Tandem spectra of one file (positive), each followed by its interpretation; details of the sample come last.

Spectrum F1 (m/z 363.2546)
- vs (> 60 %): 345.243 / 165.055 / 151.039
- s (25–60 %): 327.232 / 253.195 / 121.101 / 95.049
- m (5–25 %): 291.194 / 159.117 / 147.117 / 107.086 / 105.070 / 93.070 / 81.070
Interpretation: Ion formula probably C22H35O4+. This scan alone may not settle the call. RT 3.6 min.
Structure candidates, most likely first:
- Dinorhyocholic acid, CC(C(=O)O)C1CCC2C3C(O)C(O)C4CC(O)CCC4(C)C3CCC12C as [M+H-H2O]+: 0.07
- CC1C(=O)OC2CC3C4CCC5CC(O)C(O)CC5(C)C4CCC3(C)C21 as [M+H]+: 0.06
- CC(C(=O)O)C1CCC2C3CCC4CC(O)CCC4(C)C3C(=O)CC12C as [M+H]+: 0.05
- Dinoravicholic acid, CC(C(=O)O)C1C(O)CC2C3C(O)CC4CC(O)CCC4(C)C3CCC21C as [M+H-H2O]+: 0.04
- none of these: 0.78
Assigned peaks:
- 81.070 C6H9+
- 93.070 C7H9+
- 95.049 C6H7O+
- 105.070 C8H9+
- 107.086 C8H11+
- 121.101 C9H13+
- 147.117 C11H15+
- 151.039 C8H7O3+
- 159.117 C12H15+
- 165.055 C9H9O3+ (loss of C13H26O)
- 253.195 C19H25+ (loss of C3H10O4)
- 291.194 C18H27O3+ (loss of C4H8O)
- 327.232 C22H31O2+ (loss of 2 H2O)
- 345.243 C22H33O3+ (loss of H2O)

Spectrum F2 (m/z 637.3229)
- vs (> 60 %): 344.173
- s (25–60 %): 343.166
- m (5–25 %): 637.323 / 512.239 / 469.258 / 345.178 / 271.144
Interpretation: Ion formula probably C34H45N4O8+. This ion alone may not settle the call. RT 3.6 min.
Assigned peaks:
- 271.144 C16H19N2O2+
- 343.166 C19H23N2O4+
- 344.173 C19H24N2O4+•
- 512.239 C27H34N3O7+ (loss of C7H11NO)
- 637.323 precursor

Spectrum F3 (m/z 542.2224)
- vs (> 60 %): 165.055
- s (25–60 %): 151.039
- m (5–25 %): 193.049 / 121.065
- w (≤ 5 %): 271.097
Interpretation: Tentatively Ligstroside, CC=C1C(OC2OC(CO)C(O)C(O)C2O)OC=C(C(=O)OC)C1CC(=O)OCCc1ccc(O)cc1 or a related isomer (C25H32O12, [M+NH4]+). Likely class: Prenol lipids. RT 3.6 min.
Structure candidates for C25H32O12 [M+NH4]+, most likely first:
- Ligstroside, CC=C1C(OC2OC(CO)C(O)C(O)C2O)OC=C(C(=O)OC)C1CC(=O)OCCc1ccc(O)cc1: 0.24
- CC=C1C(OC2OC(CO)C(O)C(O)C2O)OC=C(C(=O)OC)C1CC(=O)Oc1ccc(CCO)cc1: 0.09
- none of these: 0.67
Assigned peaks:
- 121.065 C8H9O+
- 151.039 C8H7O3+
- 165.055 C9H9O3+
- 193.049 C10H9O4+

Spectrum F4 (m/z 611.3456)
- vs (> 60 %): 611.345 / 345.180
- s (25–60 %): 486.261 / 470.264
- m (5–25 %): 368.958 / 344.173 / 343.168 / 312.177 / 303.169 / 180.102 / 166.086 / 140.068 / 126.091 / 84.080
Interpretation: C33H47N4O7+; most likely C33H46N4O7 as [M+H]+. No structure assigned. Likely class: Tetrapyrroles and derivatives. RT 3.6 min.
Structure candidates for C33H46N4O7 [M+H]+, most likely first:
- CCC1C(C=C2NC(Cc3[nH]c(CC4NC(=O)C(C(C)O)=C4C)c(C)c3CCC(=O)O)=C(CCC(=O)O)C2C)NC(=O)C1C: 0.09
- CCC1C(CC2=NC(Cc3[nH]c(CC4NC(=O)C(CCO)=C4C)c(C)c3CCC(=O)O)C(CCC(=O)O)=C2C)NC(=O)C1C (in silico): 0.07
- CCC1=C(C)C(Cc2[nH]c(Cc3[nH]c(CC4NC(=O)C(C)C4CCO)c(C)c3CCC(=O)O)c(CCC(=O)O)c2C)NC1=O (in silico): 0.04
- none of these: 0.80
Assigned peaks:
- 84.080 C5H10N+
- 126.091 C7H12NO+
- 166.086 C9H12NO2+
- 180.102 C10H14NO2+
- 312.177 C11H26N3O7+
- 343.168 C22H21N3O+•
- 344.173 C19H24N2O4+•
- 345.180 C19H25N2O4+
- 470.264 C26H36N3O5+ (loss of C7H11NO2)
- 486.261 C26H36N3O6+ (loss of C7H11NO)
- 611.345 precursor

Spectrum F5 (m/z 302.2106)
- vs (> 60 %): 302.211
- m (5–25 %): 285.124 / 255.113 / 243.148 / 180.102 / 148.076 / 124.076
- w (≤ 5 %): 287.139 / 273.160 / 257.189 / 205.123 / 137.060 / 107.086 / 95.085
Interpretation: Ion formula probably C19H28NO2+. RT 3.6 min.
Assigned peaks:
- 95.085 C7H11+
- 107.086 C8H11+ (loss of C11H17NO2)
- 124.076 C7H10NO+ (loss of C12H18O)
- 137.060 C8H9O2+ (loss of C11H19N)
- 148.076 C9H10NO+ (loss of C10H18O)
- 180.102 C10H14NO2+ (loss of C9H14)
- 205.123 C13H17O2+ (loss of C6H11N)
- 257.189 C18H25O+ (loss of CH3NO)
- 302.211 precursor

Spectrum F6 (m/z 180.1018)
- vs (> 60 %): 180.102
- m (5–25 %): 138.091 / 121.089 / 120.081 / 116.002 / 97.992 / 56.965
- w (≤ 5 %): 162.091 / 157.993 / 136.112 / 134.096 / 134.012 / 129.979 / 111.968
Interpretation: Ion formula C10H14NO2+; adduct and structure open. This scan alone may not settle the call. RT 3.6 min.

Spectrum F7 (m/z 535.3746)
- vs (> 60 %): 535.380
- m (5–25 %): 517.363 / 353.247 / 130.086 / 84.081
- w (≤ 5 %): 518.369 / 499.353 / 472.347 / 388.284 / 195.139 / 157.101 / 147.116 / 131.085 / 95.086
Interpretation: Mass differences fit H2O to 517.363, 2 H2O to 499.353. By mass alone: 157.101 C12H13+, 147.116 C11H15+, 131.085 C10H11+, 130.086 C6H12NO2+, 95.086 C7H11+, 84.081 C5H10N+. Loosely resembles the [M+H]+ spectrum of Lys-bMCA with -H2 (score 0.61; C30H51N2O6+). RT 3.7 min.

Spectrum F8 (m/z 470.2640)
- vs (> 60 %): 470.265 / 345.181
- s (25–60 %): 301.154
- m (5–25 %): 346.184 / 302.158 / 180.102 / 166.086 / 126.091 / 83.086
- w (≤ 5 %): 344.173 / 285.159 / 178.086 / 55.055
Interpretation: Ion formula probably C26H36N3O5+. May be an in-source fragment. RT 3.7 min.
Assigned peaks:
- 55.055 C4H7+
- 83.086 C6H11+
- 126.091 C7H12NO+
- 166.086 C9H12NO2+
- 180.102 C10H14NO2+
- 285.159 C17H21N2O2+ (loss of C9H15NO3)
- 301.154 C17H21N2O3+ (loss of C9H15NO2)
- 345.181 C19H25N2O4+ (loss of C7H11NO)
- 470.265 precursor

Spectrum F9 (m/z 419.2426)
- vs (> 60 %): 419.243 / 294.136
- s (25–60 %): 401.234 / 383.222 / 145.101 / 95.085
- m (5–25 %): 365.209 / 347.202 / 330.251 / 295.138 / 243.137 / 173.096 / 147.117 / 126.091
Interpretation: Ion formula probably C24H35O6+. RT 3.7 min.
Structure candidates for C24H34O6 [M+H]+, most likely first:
- CC12CCC3C(CCC4CC(O)CCC43CC(=O)O)C1(O)CCC2C1=CC(=O)OC1: 0.15
- CC(=O)C12CCC(O)CC1(O)CCC1C2CCC2(C)C(C3=CC(=O)OC3)CCC12O: 0.05
- CC12CCC(O)CC1(O)CCC1C2CCC2(C)C(c3ccc(=O)oc3)C(O)CC12O: 0.04
- CC12CCC3C(CCC4(O)CC(O)CCC34C(=O)O)C1(O)CCC2C1=CC(=O)CC1: 0.03
- none of these: 0.73
Assigned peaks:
- 95.085 C7H11+
- 145.101 C11H13+
- 147.117 C11H15+
- 173.096 C12H13O+
- 243.137 C16H19O2+ (loss of C8H16O4)
- 347.202 C24H27O2+ (loss of H8O4)
- 383.222 C24H31O4+ (loss of 2 H2O)
- 419.243 precursor

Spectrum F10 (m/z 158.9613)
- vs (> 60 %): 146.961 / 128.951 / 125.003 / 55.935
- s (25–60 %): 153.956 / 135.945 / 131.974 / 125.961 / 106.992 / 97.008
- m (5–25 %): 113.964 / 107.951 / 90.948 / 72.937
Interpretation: Likely inorganic or metal-containing ion. RT 3.7 min.

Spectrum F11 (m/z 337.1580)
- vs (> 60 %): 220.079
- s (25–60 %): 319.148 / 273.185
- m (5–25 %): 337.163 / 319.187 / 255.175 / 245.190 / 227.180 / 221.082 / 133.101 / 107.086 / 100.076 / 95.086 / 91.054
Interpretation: C17H25N2O3S+; most likely C17H24N2O3S as [M+H]+. No structure assigned. This scan alone may not settle the call. RT 3.7 min.
Assigned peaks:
- 91.054 C7H7+
- 95.086 C7H11+
- 100.076 C5H10NO+
- 107.086 C8H11+
- 133.101 C10H13+
- 220.079 C12H14NOS+ (loss of C5H11NO2)
- 245.190 C17H25O+ (loss of N2O2S)
- 319.148 C17H23N2O2S+ (loss of H2O)

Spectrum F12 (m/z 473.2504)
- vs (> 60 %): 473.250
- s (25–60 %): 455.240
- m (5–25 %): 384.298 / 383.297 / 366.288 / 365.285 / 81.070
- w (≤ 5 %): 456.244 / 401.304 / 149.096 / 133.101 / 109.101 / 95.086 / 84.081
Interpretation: C25H38NaO7+; most likely C25H38O7 as [M+Na]+. No structure assigned. RT 3.7 min.
Assigned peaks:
- 81.070 C6H9+
- 95.086 C7H11+
- 109.101 C8H13+
- 133.101 C10H13+
- 149.096 C10H13O+
- 455.240 C25H36NaO6+ (loss of H2O)
- 473.250 precursor

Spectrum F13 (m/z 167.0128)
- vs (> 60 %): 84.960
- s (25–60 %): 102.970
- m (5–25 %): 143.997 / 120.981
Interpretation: Likely inorganic or metal-containing ion. RT 3.7 min.

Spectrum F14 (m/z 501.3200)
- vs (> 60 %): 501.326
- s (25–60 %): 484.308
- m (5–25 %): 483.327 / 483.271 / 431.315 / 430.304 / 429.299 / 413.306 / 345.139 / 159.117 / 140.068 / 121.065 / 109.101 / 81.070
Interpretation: By mass alone: 159.117 C12H15+, 121.065 C8H9O+, 109.101 C8H13+, 81.070 C6H9+. RT 3.7 min.

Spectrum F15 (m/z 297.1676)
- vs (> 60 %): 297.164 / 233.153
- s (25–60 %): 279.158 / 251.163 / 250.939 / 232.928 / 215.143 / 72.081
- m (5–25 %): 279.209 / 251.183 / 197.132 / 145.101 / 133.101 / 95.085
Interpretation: Mass differences fit H2O to 279.158, CH2O2 to 251.163. By mass alone: 145.101 C11H13+, 133.101 C10H13+, 95.085 C7H11+, 72.081 C4H10N+. RT 3.7 min.

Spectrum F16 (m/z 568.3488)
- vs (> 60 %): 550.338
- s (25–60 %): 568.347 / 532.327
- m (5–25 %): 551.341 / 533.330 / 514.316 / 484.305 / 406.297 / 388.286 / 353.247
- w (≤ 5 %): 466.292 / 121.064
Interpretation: Mass differences fit H2O to 550.338, 2 H2O to 532.327, C6H10O5 to 406.297, C6H12O6 to 388.286. Formula candidates: C30H50NO9+ (score 0.87, explains 81%). If C30H50NO9+: fragments: 550.338 C30H48NO8+, 532.327 C30H46NO7+, 514.316 C30H44NO6+, 484.305 C29H42NO5+, 406.297 C24H40NO4+, 388.286 C24H38NO3+. RT 3.7 min.

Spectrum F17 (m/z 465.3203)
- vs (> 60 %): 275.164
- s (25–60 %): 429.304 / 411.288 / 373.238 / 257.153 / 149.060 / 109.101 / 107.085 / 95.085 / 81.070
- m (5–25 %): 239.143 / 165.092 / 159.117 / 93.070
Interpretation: Tentatively Ecdysone, CC(C(O)CCC(C)(C)O)C1CCC2(O)C3=CC(=O)C4CC(O)C(O)CC4(C)C3CCC12C or a related isomer (C27H44O6, [M+H]+). Likely class: Steroids and steroid derivatives. RT 3.8 min.
Structure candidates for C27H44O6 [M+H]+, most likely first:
- Ecdysone, CC(C(O)CCC(C)(C)O)C1CCC2(O)C3=CC(=O)C4CC(O)C(O)CC4(C)C3CCC12C: 0.27
- CC(C)(O)CCC(O)C(C)(O)C1CCC2C3=CC(=O)C4CC(O)C(O)CC4(C)C3CCC21C: 0.06
- Ponasterone A, CC(C)CCC(O)C(C)(O)C1CCC2(O)C3=CC(=O)C4CC(O)C(O)CC4(C)C3CCC12C: 0.05
- CC(C(O)CCC(C)(C)O)C1CCC2(O)C3=CCC4CC(O)C(O)C(=O)C4(C)C3CCC12C: 0.03
- none of these: 0.59
Assigned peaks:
- 81.070 C6H9+
- 93.070 C7H9+
- 95.085 C7H11+
- 107.085 C8H11+
- 109.101 C8H13+
- 149.060 C9H9O2+
- 159.117 C12H15+
- 165.092 C10H13O2+
- 239.143 C17H19O+
- 275.164 C17H23O3+ (loss of C10H22O3)
- 411.288 C27H39O3+ (loss of 3 H2O)

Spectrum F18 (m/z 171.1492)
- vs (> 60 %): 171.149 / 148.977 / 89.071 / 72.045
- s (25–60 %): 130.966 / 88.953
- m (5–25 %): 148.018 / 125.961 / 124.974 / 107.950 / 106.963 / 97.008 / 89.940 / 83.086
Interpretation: Ion formula C9H19N2O+; adduct and structure open. Some main peaks are unassigned, so the spectrum may be mixed. RT 3.8 min.

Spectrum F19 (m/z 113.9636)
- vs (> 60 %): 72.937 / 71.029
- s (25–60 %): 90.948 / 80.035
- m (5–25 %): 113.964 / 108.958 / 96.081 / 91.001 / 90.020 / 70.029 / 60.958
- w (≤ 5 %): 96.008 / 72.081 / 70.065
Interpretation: Reads as iron adduct ion (FeC2H4NO+). This scan alone may not settle the call. RT 3.8 min.

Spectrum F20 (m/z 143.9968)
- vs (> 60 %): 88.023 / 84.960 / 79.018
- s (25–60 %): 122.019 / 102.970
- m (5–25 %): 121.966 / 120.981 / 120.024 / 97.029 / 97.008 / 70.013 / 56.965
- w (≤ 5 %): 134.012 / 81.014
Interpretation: By mass alone: 97.029 C5H5O2+, 79.018 C5H3O+. RT 3.8 min.

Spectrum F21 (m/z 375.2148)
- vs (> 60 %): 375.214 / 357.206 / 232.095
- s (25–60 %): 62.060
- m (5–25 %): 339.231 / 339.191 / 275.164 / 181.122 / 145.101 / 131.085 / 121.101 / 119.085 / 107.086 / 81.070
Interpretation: Ion formula probably C20H32NaO5+. This scan alone may not settle the call. RT 3.8 min.

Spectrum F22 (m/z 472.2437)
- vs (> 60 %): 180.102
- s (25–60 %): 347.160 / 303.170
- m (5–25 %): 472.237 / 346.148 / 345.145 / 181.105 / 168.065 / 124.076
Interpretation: Ion formula probably C25H34N3O6+. This ion alone may not settle the call. RT 3.8 min.
Assigned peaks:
- 124.076 C7H10NO+
- 168.065 C8H10NO3+
- 180.102 C10H14NO2+
- 303.170 C17H23N2O3+ (loss of C8H11NO3)
- 345.145 C18H21N2O5+ (loss of C7H13NO)
- 347.160 C18H23N2O5+ (loss of C7H11NO)

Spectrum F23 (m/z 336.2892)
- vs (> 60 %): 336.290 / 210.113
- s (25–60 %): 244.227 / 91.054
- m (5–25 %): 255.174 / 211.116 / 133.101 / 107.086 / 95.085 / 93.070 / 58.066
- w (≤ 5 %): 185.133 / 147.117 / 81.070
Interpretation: C21H38NO2+; most likely C21H38NO2 as [M]+. No structure assigned. Likely class: Benzene and substituted derivatives. RT 3.8 min.
Structure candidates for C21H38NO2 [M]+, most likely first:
- C[N+](C)(CCCCCCCCCCC(O)CO)Cc1ccccc1 (in silico): 0.21
- none of these: 0.79
Assigned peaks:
- 58.066 C3H8N+
- 81.070 C6H9+
- 91.054 C7H7+
- 93.070 C7H9+
- 95.085 C7H11+
- 107.086 C8H11+
- 133.101 C10H13+
- 147.117 C11H15+ (loss of C10H23NO2)
- 244.227 C14H30NO2+ (loss of C7H8)
- 336.290 precursor

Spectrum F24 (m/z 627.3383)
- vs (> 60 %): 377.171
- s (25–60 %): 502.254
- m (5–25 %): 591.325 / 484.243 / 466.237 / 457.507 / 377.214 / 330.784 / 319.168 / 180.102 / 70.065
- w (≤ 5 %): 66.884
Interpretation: C33H47N4O8+; most likely C33H46N4O8 as [M+H]+. No structure assigned. This scan alone may not settle the call. RT 3.8 min.
Assigned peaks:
- 70.065 C4H8N+
- 180.102 C10H14NO2+
- 377.171 C19H25N2O6+
- 466.237 C31H32NO3+ (loss of C2H15N3O5)
- 484.243 C26H34N3O6+ (loss of C7H13NO2)
- 502.254 C26H36N3O7+ (loss of C7H11NO)

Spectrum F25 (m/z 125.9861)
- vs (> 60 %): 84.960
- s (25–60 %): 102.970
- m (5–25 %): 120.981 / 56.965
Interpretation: Reads as calcium adduct ion (CaC3H4NO2+). RT 3.8 min.

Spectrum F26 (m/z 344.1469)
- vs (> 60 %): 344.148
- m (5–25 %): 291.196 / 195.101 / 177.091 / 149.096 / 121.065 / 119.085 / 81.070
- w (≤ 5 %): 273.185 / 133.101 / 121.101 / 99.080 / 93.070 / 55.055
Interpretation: Ion formula probably C17H23NNaO5+. RT 3.8 min.
Assigned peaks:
- 55.055 C4H7+
- 81.070 C6H9+
- 93.070 C7H9+
- 99.080 C6H11O+
- 119.085 C9H11+
- 121.065 C8H9O+
- 121.101 C9H13+
- 133.101 C10H13+
- 149.096 C10H13O+ (loss of C7H10NNaO4)
- 177.091 C11H13O2+ (loss of C6H10NNaO3)
- 195.101 C11H15O3+ (loss of C6H8NNaO2)
- 344.148 precursor

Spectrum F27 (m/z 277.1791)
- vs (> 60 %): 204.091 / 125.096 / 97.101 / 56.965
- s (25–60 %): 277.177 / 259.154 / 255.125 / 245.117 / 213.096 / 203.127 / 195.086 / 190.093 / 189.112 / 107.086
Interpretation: Ion formula C17H25O3+; adduct and structure open. Some main peaks are unassigned, so the spectrum may be mixed. RT 3.8 min.

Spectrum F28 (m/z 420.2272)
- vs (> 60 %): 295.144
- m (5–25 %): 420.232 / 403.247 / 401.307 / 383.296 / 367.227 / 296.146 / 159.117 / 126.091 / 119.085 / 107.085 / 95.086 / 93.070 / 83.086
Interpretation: By mass alone: 159.117 C12H15+, 126.091 C7H12NO+, 119.085 C9H11+, 107.085 C8H11+, 95.086 C7H11+, 93.070 C7H9+, 83.086 C6H11+. RT 3.8 min.

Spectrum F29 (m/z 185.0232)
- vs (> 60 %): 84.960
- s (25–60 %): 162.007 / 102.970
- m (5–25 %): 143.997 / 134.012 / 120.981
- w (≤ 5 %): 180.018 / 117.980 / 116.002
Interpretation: Reads as calcium adduct ion (CaC5H9N2O3+). RT 3.8 min.

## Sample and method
Species: Rattus norvegicus
Mass spectrometer: maXis
Study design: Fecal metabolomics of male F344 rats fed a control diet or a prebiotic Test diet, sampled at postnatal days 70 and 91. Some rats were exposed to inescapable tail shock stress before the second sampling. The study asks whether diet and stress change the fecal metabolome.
Sample metadata: material: feces; method: C18 reverse-phase LC-MS/MS, positive polarity
Title: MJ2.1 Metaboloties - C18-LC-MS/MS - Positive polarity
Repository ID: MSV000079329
